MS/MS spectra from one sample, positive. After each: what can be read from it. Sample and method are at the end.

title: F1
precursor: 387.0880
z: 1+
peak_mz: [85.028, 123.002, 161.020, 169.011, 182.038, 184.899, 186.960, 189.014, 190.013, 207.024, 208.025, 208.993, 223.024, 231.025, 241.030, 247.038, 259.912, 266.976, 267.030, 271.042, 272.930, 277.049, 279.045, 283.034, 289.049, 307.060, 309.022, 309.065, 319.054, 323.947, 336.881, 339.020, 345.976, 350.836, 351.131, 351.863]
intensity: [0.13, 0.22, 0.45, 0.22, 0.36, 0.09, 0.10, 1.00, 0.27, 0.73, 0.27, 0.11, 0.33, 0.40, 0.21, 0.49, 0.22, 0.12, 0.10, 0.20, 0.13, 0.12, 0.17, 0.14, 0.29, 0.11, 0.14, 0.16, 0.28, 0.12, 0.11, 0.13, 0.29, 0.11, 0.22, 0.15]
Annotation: Mass differences fit C6H10O4 to 241.030, C6H12O6 to 207.024. Formula candidates: C15H19N2O8S+ (score 0.10, explains 87%). It comes off at 1.6 min.

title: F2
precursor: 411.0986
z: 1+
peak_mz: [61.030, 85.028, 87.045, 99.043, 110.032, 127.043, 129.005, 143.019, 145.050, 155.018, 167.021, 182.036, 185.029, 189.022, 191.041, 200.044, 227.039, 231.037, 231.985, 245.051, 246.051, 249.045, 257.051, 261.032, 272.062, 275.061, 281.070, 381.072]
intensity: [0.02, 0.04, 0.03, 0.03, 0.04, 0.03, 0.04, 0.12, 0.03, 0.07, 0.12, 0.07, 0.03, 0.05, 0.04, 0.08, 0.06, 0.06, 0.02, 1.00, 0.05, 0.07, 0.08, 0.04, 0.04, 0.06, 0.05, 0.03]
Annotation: Formula candidates: C16H19N4O7S+ (score 0.24, explains 100%). It comes off at 1.5 min.

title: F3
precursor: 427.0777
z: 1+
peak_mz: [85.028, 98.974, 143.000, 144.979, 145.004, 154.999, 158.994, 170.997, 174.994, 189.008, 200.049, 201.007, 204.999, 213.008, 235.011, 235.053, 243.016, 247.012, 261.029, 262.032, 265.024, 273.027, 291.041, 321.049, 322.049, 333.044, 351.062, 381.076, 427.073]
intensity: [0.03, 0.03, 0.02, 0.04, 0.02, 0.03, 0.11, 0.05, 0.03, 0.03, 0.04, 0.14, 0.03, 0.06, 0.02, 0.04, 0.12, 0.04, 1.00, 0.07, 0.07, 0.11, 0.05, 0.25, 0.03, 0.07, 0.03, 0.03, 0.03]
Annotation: Formula candidates: C17H19N2O9S+ (score 0.13, explains 100%). It comes off at 1.4 min.

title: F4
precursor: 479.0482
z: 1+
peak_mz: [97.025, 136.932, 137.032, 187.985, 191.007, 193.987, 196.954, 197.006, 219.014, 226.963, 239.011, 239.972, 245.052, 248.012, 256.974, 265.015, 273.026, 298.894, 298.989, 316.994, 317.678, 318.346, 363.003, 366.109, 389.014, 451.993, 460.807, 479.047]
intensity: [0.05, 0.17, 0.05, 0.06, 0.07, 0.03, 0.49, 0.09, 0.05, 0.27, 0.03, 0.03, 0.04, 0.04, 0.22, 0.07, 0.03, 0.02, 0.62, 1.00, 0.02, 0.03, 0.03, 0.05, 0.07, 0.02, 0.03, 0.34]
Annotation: Likely inorganic or metal-containing ion. It comes off at 1.5 min.

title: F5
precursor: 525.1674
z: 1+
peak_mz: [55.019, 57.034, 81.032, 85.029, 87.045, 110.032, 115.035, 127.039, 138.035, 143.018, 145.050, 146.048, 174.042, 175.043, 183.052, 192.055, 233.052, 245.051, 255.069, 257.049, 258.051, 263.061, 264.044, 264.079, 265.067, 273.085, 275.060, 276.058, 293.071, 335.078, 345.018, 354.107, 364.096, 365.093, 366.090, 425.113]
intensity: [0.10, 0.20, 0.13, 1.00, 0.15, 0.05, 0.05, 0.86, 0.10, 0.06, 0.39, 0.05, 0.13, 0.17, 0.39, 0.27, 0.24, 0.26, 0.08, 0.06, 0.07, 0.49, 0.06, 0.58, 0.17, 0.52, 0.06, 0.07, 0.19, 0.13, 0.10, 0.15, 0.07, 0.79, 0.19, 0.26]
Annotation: No confident match or formula. It comes off at 1.4 min.

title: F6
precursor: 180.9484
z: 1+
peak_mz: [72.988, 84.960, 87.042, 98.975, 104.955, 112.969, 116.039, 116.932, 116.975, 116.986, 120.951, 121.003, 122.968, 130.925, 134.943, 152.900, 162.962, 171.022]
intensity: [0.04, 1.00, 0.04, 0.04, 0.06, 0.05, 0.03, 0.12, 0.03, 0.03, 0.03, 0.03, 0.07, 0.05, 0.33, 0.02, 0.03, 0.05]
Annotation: Likely inorganic or metal-containing ion. It comes off at 1.5 min.

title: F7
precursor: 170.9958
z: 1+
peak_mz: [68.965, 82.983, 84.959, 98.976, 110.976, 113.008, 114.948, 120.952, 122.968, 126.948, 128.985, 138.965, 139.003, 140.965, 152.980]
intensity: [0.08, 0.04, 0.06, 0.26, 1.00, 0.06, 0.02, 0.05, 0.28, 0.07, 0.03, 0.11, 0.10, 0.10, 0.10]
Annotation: Likely inorganic or metal-containing ion. It comes off at 1.5 min.

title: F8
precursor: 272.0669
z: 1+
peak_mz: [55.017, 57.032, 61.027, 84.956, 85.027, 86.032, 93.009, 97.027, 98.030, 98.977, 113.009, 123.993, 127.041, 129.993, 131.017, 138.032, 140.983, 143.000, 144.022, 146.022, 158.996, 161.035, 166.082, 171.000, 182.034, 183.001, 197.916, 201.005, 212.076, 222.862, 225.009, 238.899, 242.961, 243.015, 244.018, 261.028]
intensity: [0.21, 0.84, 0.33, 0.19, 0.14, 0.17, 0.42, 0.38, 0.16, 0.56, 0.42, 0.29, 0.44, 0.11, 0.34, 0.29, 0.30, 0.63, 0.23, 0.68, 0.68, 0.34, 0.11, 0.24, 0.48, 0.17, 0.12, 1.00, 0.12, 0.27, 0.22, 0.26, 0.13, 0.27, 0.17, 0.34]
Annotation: Unknown. It comes off at 1.6 min.

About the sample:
Mass spectrometer: 6545 Q-TOF LC/MS
Study design: Bronchoalveolar lavage fluid from mice with or without induced acute respiratory distress syndrome (ARDS) was profiled by untargeted metabolomics. ARDS mice were treated with engineered extracellular vesicles carrying IL10 or IL4, compared with LPS-only and sham groups and healthy controls.
Sample: run type: blank
Dataset: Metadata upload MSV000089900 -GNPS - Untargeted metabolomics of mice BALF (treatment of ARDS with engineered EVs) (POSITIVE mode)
